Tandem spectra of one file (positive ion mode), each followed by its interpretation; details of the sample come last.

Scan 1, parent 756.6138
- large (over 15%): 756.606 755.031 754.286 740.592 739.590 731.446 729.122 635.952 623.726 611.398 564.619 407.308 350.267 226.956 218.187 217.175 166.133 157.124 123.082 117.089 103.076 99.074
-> Precursor loses NH3 to 739.590. Low-mass fragments fit 157.124 C9H17O2+, 123.082 C8H11O+. It comes off at 8.4 min.

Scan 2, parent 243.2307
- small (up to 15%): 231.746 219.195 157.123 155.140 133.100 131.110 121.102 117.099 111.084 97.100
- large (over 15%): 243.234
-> Assigned ions: 157.123 C9H17O2+, 121.102 C9H13+, 97.100 C7H13+. Best ion formula, uncertain: C15H31O2+. It comes off at 7.3 min.

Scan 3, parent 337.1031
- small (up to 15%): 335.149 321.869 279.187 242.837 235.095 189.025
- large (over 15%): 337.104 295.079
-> Tentative formulas, best first: C15H17N2O7+ (50% of fragment height). It comes off at 8.7 min.

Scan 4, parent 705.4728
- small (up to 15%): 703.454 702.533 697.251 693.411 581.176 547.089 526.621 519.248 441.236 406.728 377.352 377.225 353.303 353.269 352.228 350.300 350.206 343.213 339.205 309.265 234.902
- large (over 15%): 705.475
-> Best ion formula, uncertain: C35H70NaO12+. Another ion of the same compound would help confirm this. It comes off at 7.4 min.

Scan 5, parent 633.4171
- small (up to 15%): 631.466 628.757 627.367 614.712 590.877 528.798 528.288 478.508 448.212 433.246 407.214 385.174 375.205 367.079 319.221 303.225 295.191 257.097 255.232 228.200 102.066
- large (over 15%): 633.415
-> Ion formula C31H62NaO11+; adduct and structure open. Another ion of the same compound would help confirm this. It comes off at 6.7 min.

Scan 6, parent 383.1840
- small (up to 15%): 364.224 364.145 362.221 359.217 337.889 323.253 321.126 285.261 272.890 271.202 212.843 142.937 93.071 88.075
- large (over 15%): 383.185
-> Low-mass fragments fit 93.071 C7H9+, 88.075 C4H10NO+. It comes off at 6.6 min.

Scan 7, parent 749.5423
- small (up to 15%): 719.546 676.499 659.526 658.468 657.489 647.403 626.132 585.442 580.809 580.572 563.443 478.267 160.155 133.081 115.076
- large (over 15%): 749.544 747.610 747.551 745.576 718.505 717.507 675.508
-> Precursor loses CH5N to 718.505. Low-mass fragments fit 160.155 C6H18N5+. It comes off at 8.3 min.

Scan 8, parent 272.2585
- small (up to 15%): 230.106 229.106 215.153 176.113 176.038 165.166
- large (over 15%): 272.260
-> Best ion formula, uncertain: C16H34NO2+. It comes off at 8.8 min.

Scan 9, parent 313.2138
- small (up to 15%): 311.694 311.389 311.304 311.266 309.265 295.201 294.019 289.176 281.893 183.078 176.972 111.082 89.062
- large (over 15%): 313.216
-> Precursor loses H2O to 295.201. Low-mass fragments fit 89.062 C4H9O2+. It comes off at 6.6 min.

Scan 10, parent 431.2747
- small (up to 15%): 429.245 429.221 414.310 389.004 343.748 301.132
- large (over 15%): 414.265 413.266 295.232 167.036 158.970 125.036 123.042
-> Fragments: 413.266 C24H38NaO4+, 167.036 C8H7O4+. Best ion formula, uncertain: C24H40NaO5+. It comes off at 8.4 min.

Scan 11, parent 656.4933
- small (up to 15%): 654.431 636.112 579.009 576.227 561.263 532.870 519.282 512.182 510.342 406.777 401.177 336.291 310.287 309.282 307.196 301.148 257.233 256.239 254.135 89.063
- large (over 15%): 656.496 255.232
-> Likely formula C33H66O11 ([M+NH4]+, ion C33H70NO11+). A better scan would help confirm this. It comes off at 7.4 min.
Possible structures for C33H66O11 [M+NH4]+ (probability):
CCCCCCCCCCCCCC(=O)OCCOCCOCCOCCOCCOCCOCCOCCOCCOC (in silico): 19%
other: 81%

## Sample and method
Species: Homo sapiens
Mass spectrometer: maXis
Preparation in this study: Skin swabbed with moist swab (50% ethanol), extracted in ethanol-water 1:1, internal standards sulfadimethoxine and sulfachloropyridazine; reverse phase C18, ESI positive, maXis QTOF.
Study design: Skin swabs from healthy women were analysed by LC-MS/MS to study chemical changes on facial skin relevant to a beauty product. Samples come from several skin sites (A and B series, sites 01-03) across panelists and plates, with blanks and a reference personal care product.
Material: facial skin swab
Extract: ethanol-water 1:1
Method: C18 reverse phase, ESI positive, maXis
Clinical group: healthy
Title: Shiseido skin samples
MassIVE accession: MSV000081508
